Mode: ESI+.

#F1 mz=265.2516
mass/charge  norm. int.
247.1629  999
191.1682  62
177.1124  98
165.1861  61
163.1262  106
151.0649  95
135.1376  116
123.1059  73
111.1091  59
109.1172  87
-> Ion formula C18H33O+; adduct and structure open. A better scan would help confirm this. Much of the strong signal is not assigned to this ion. Retention 2779 s.

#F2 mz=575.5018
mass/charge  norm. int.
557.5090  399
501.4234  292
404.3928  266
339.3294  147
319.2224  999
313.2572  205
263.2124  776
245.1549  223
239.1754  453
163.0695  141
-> Ion formula C37H67O4+; adduct and structure open. A better scan would help confirm this. Retention 2785 s.

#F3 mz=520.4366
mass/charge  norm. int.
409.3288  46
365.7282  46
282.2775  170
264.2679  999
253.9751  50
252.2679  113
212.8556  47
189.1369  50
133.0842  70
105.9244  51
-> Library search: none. Tentative formulas, best first: C29H62NO4S+, score 0.40. Retention 2801 s.

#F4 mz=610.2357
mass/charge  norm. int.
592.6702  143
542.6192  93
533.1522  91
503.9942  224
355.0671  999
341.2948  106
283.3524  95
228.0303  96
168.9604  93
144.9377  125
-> Reads as siloxane background ion. A better scan would help confirm this. Estimated probability 0.93. Retention 2820 s.

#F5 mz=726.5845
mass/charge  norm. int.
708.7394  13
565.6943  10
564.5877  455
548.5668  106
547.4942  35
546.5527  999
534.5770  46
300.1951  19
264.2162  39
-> Ion formula C42H80NO8+; adduct and structure open. A better scan would help confirm this. Much of the strong signal is not assigned to this ion. Retention 2823 s.

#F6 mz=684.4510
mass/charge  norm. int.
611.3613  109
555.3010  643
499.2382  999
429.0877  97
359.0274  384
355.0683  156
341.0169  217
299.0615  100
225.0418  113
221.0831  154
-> Reads as siloxane background ion. Estimated probability 0.95. Retention 2855 s.

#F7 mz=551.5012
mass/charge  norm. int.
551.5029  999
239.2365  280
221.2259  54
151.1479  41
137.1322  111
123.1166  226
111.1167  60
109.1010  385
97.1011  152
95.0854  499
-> Ion formula C35H67O4+; adduct and structure open. Class: Glycerolipids. Estimated probability 1.00. Retention 2882 s.
Peaks:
m/z 95.0854 C7H11+
m/z 97.1011 C7H13+
m/z 109.1010 C8H13+
m/z 111.1167 C8H15+
m/z 123.1166 C9H15+
m/z 137.1322 C10H17+
m/z 151.1479 C11H19+
m/z 221.2259 C16H29+
m/z 239.2365 C16H31O+
m/z 551.5029 C35H67O4+ (precursor)

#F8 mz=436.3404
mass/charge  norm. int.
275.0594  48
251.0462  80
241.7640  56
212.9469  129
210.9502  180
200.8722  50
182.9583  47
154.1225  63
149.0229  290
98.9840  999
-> Best ion formula, uncertain: C26H46NO4+. Much of the strong signal is not assigned to this ion. Retention 2883 s.

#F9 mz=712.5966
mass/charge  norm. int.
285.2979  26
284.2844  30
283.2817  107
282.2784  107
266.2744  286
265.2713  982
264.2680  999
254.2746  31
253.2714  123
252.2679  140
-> Best ion formula, uncertain: C42H80NO7+. The selected precursor is its M+2 isotope peak. Retention 2910 s.

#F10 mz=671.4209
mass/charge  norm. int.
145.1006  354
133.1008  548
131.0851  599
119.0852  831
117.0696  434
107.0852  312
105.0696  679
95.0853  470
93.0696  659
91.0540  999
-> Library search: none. Tentative formulas, best first: C32H63O14+, score 0.11. Low-mass fragments fit 145.1006 C11H13+, 133.1008 C10H13+, 131.0851 C10H11+, 119.0852 C9H11+, 117.0696 C9H9+, 107.0852 C8H11+, 105.0696 C8H9+, 95.0853 C7H11+, 93.0696 C7H9+, 91.0540 C7H7+. Retention 2928 s.

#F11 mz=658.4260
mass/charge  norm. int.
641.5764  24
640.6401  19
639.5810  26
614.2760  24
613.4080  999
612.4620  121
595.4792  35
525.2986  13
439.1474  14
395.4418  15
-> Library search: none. Tentative formulas, best first: C36H61NNaO8+, score 0.11. Precursor loses CH3NO to 613.4080. Retention 2930 s.

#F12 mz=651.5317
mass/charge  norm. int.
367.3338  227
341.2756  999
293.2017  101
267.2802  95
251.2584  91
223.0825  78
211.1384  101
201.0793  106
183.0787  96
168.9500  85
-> Ion formula C43H71O4+; adduct and structure open. A better scan would help confirm this. Much of the strong signal is not assigned to this ion. Retention 2938 s.

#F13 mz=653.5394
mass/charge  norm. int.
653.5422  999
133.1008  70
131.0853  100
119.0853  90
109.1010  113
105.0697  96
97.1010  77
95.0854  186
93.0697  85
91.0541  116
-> Best ion formula, uncertain: C43H71O4+. Retention 2941 s.

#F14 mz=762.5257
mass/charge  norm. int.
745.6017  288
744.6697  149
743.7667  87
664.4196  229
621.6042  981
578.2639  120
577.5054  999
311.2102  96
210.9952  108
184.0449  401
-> Ion formula C40H77NO10P+; adduct and structure open. A better scan would help confirm this. Retention 2948 s.

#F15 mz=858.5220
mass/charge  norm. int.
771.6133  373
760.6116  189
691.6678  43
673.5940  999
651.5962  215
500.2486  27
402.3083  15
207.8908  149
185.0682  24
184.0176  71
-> Ion formula C46H78NNaO10P+; adduct and structure open. A better scan would help confirm this. Retention 2959 s.

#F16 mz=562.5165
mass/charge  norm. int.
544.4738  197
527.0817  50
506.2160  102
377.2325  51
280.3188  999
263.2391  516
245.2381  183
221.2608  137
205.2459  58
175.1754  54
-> Best ion formula, uncertain: C36H68NO3+. A better scan would help confirm this. Much of the strong signal is not assigned to this ion. Retention 2971 s.

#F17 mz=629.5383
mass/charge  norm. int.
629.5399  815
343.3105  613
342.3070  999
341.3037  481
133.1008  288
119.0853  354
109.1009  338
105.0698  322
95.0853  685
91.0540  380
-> Best ion formula, uncertain: C41H71O4+. The selected precursor is its M+2 isotope peak. Estimated probability 0.61. Retention 2989 s.

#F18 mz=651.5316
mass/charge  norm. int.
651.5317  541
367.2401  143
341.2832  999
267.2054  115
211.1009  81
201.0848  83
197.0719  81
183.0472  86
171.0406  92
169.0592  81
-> Ion C43H71O4+, likely [M+H-H2O]+ of C43H72O5; structure open. Class: Glycerolipids. A better scan would help confirm this. Estimated probability 0.88. Retention 3003 s.
Peaks:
m/z 341.2832 C24H37O+
m/z 651.5317 C43H71O4+ (precursor)

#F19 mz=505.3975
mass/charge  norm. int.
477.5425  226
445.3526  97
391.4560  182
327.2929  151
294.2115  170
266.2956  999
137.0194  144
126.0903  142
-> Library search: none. Tentative formulas, best first: C30H53N2O4+, score 0.15. Retention 3022 s.

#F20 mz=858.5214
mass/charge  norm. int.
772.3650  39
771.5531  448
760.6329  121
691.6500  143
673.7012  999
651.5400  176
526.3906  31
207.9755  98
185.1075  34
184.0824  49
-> Ion formula C46H78NNaO10P+; adduct and structure open. A better scan would help confirm this. Much of the strong signal is not assigned to this ion. Retention 3025 s.

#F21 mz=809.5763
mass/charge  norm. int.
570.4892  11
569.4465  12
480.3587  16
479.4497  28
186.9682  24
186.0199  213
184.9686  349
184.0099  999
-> Best ion formula, uncertain: C45H82N2O8P+. A better scan would help confirm this. Retention 3027 s.

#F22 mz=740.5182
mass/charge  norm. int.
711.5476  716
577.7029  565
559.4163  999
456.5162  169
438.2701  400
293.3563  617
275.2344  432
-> Ion formula C41H75NO8P+; adduct and structure open. A better scan would help confirm this. Retention 3052 s.

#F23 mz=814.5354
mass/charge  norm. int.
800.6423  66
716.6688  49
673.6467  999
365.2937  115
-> Ion formula C47H77NO8P+; adduct and structure open. A better scan would help confirm this. Much of the strong signal is not assigned to this ion. Retention 3055 s.

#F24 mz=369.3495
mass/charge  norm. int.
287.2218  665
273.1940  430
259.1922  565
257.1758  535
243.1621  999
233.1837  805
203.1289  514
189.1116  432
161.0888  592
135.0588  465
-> Ion formula C27H45+; adduct and structure open. A better scan would help confirm this. Much of the strong signal is not assigned to this ion. Retention 3067 s.

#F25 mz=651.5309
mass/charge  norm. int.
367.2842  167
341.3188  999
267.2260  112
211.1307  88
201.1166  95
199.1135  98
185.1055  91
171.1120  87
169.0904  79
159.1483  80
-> Ion C43H71O4+, likely [M+H-H2O]+ of C43H72O5; structure open. Class: Glycerolipids. A better scan would help confirm this. Estimated probability 0.88. Retention 3067 s.
Peaks:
m/z 341.3188 C25H41+
m/z 367.2842 C22H39O4+

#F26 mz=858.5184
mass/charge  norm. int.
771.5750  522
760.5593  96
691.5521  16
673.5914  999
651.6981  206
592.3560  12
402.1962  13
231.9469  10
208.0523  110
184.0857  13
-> Ion formula C46H78NNaO10P+; adduct and structure open. A better scan would help confirm this. Retention 3083 s.

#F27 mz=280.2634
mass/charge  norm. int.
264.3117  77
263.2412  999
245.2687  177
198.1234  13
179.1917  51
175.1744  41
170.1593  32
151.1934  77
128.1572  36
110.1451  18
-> Ion formula C18H34NO+; adduct and structure open. A better scan would help confirm this. Much of the strong signal is not assigned to this ion. Retention 3165 s.

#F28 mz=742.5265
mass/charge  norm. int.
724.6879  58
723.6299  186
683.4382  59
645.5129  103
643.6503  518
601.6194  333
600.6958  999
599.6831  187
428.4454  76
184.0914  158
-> Ion formula C41H75NO8P+; adduct and structure open. The selected precursor is its M+2 isotope peak. Retention 3171 s.

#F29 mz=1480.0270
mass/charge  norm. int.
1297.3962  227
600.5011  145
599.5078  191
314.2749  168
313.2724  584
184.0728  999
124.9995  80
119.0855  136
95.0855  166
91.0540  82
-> Probably PE 36:4, C41H74NO8P, as [2M+H]+. Another ion of the same compound would help confirm this. Estimated probability 0.87. Retention 3175 s.
Peaks:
m/z 91.0540 C7H7+
m/z 95.0855 C7H11+
m/z 119.0855 C9H11+
m/z 124.9995 C2H6O4P+
m/z 184.0728 C5H15NO4P+
m/z 313.2724 C19H37O3+

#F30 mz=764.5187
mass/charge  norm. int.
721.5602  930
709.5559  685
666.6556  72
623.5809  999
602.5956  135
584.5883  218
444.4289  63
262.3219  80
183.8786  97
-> Best ion formula, uncertain: C43H75NO8P+. Much of the strong signal is not assigned to this ion. Retention 3184 s.

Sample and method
Species: Mus musculus
Mass spectrometer: LTQ Orbitrap Velos
Run details: time: 6 days; method: LC-MS/MS lipidomics, positive mode, C18 150 mm; strain: C57BL/6J; extract: MPLEx chloroform/methanol, lipid phase; treatment: wild-type West Nile virus; material: brain cortex
Title: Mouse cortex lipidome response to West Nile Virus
